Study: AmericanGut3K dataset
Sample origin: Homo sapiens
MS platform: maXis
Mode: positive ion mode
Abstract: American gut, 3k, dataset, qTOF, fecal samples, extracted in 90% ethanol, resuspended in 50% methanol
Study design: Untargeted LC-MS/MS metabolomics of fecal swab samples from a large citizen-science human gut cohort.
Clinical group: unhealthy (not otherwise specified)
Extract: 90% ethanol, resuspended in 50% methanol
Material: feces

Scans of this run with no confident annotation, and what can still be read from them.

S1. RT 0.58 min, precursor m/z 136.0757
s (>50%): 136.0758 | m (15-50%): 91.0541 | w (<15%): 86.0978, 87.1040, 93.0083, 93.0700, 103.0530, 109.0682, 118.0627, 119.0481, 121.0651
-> The ion is C8H10NO+. May be an in-source fragment.

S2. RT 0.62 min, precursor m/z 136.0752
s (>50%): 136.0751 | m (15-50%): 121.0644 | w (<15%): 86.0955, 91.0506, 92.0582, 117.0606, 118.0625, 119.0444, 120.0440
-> The ion is C8H10NO+. A better scan would help confirm this.

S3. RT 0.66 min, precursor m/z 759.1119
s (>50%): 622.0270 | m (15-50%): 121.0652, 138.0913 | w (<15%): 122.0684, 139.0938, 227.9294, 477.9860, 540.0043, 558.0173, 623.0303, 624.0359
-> By mass alone: 138.0913 C8H12NO+, 121.0652 C8H9O+.

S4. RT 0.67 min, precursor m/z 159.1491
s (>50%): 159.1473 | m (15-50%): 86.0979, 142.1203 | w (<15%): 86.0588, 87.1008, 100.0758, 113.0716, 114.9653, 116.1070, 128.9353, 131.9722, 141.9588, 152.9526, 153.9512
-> Losses from the precursor: C3H9N to 100.0758. By mass alone: 116.1070 C6H14NO+, 100.0758 C5H10NO+.

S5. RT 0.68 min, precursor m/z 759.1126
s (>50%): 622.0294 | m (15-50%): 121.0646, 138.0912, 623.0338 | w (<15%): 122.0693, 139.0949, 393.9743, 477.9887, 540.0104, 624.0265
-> By mass alone: 138.0912 C8H12NO+, 121.0646 C8H9O+.

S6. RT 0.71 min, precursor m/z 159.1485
s (>50%): 159.1487 [C8H19N2O+ precursor] | m (15-50%): 86.0959 [C5H12N+], 142.1228 [C8H16NO+] | w (<15%): 86.0598 [C4H8NO+], 88.9524, 97.9696, 103.1227 [C5H15N2+], 113.0692, 113.9623, 114.9745, 127.0049, 131.9768, 136.0488, 142.0923
-> Ion C8H19N2O+, likely [M+H]+ of C8H18N2O; structure open. A better scan would help confirm this. Confidence 0.89.
Structure candidates for C8H18N2O [M+H]+, most likely first: 0.16 C3:0 Cadaverine, CCC(=O)NCCCCCN; 0.84 not listed

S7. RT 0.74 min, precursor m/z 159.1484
s (>50%): 159.1491 [C8H19N2O+ precursor] | m (15-50%): 86.0962 [C5H12N+], 142.1227 [C8H16NO+] | w (<15%): 84.9594, 102.0601, 106.9896, 112.9979, 113.9610, 116.9755, 125.0060, 141.0625, 141.0836, 143.1246, 152.9883
-> Ion C8H19N2O+, likely [M+H]+ of C8H18N2O; structure open. A better scan would help confirm this. Confidence 0.84.
Structure candidates for C8H18N2O [M+H]+, most likely first: 0.16 C3:0 Cadaverine, CCC(=O)NCCCCCN; 0.84 not listed

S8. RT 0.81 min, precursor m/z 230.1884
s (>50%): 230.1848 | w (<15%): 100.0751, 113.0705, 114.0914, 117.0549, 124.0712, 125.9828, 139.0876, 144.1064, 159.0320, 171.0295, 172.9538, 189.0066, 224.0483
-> No annotation.

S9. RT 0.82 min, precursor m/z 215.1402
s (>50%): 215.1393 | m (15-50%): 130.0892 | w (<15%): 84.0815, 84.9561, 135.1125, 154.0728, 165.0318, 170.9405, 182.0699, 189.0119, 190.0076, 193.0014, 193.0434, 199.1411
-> Ion formula probably C10H19N2O3+. A better scan would help confirm this.

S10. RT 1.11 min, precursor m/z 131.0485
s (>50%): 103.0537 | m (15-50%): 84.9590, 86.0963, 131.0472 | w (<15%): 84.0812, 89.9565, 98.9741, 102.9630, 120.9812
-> Losses from the precursor: CO to 103.0537. By mass alone: 103.0537 C8H7+, 84.0812 C5H10N+.

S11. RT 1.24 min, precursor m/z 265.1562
s (>50%): 120.0802 [C8H10N+], 166.0869 [C9H12NO2+] | m (15-50%): 100.0754 [C5H10NO+], 167.0899 | w (<15%): 101.0786, 121.0849, 131.0488, 149.0591 [C9H9O2+]
-> Ion formula probably C14H21N2O3+. A better scan would help confirm this. Confidence 0.58.

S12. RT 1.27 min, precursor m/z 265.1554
s (>50%): 120.0803 [C8H10N+], 166.0860 [C9H12NO2+] | m (15-50%): 100.0750 [C5H10NO+] | w (<15%): 121.0828, 131.0479, 149.0591, 167.0892
-> [M+H]+ of C14H20N2O3; a weak lead is 2-(5-aminopentanoylamino)-3-phenylpropanoic acid, NCCCCC(=O)NC(Cc1ccccc1)C(=O)O or something close to it. Likely class: Carboxylic acids and derivatives. Confidence 0.52.
Structure candidates for C14H20N2O3 [M+H]+, most likely first: 0.24 2-(5-aminopentanoylamino)-3-phenylpropanoic acid, NCCCCC(=O)NC(Cc1ccccc1)C(=O)O; 0.11 2-(4-aminopentanoylamino)-3-phenylpropanoic acid, CC(N)CCC(=O)NC(Cc1ccccc1)C(=O)O; 0.04 2-[(4-amino-2-methylbutanoyl)amino]-3-phenylpropanoic acid, CC(CCN)C(=O)NC(Cc1ccccc1)C(=O)O; 0.61 not listed

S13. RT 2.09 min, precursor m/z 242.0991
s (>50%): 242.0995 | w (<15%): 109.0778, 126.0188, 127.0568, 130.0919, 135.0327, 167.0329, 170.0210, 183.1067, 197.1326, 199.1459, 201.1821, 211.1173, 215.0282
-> Ion formula probably C9H17NNaO5+. Another ion of the same compound would help confirm this.

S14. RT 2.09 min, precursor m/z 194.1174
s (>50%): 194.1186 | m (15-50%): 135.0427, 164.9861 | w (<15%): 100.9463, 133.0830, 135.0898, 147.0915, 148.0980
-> The ion is C11H16NO2+. A better scan would help confirm this.

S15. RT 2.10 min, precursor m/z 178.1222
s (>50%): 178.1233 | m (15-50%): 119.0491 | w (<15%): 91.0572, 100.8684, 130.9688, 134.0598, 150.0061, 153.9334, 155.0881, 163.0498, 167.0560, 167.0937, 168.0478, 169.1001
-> The ion is C11H16NO+.
